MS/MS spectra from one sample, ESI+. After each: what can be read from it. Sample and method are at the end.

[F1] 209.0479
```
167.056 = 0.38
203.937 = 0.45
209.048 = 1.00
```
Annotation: Likely inorganic or metal-containing ion. A better scan would help confirm this. (p = 0.78). Retention time: 591 s.

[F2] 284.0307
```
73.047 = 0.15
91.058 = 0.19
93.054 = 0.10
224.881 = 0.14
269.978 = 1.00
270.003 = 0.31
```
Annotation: Likely inorganic or metal-containing ion. A better scan would help confirm this. (p = 0.76). Retention time: 594 s.

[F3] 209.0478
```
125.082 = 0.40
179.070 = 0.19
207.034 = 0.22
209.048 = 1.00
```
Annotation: Likely inorganic or metal-containing ion. A better scan would help confirm this. (p = 0.78). Retention time: 596 s.

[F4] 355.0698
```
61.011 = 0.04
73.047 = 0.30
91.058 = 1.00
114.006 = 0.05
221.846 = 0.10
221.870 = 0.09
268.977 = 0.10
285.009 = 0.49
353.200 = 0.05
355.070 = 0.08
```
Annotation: Likely siloxane background ion. (p = 0.95). Retention time: 593 s.

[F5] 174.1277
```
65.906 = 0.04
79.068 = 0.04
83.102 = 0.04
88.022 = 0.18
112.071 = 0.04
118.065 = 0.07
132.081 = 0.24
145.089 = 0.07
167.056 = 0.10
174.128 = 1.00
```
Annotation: C12H16N+; most likely C12H15N as [M+H]+. No structure assigned. Retention time: 596 s.

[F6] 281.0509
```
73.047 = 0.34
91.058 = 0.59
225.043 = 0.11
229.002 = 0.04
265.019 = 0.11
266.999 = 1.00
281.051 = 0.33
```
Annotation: Likely siloxane background ion. (p = 0.95). Retention time: 599 s.

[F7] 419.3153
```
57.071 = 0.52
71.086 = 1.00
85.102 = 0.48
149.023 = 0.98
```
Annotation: C26H43O4+; most likely C26H42O4 as [M+H]+. No structure assigned. Class: Benzene and substituted derivatives. (p = 0.98). Retention time: 593 s.
Structure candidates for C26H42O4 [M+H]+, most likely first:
- Diisononyl phthalate, CC(C)CCCCCCOC(=O)c1ccccc1C(=O)OCCCCCCC(C)C (0.30)
- Bis(3,5,5-trimethylhexyl) phthalate, CC(CCOC(=O)c1ccccc1C(=O)OCCC(C)CC(C)(C)C)CC(C)(C)C (0.05)
- bis(2,4-dimethylheptyl) benzene-1,2-dicarboxylate, CCCC(C)CC(C)COC(=O)c1ccccc1C(=O)OCC(C)CC(C)CCC (0.03)
- none of these (0.62)
Peak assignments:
- m/z 57.071 C4H9+
- m/z 71.086 C5H11+
- m/z 85.102 C6H13+
- m/z 149.023 C8H5O3+

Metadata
Source: Escherichia coli
Acquired on: Q Exactive HF
Preparation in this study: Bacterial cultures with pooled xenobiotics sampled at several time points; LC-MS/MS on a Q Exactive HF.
Sample: time: time point 7; method: Q Exactive HF
Title: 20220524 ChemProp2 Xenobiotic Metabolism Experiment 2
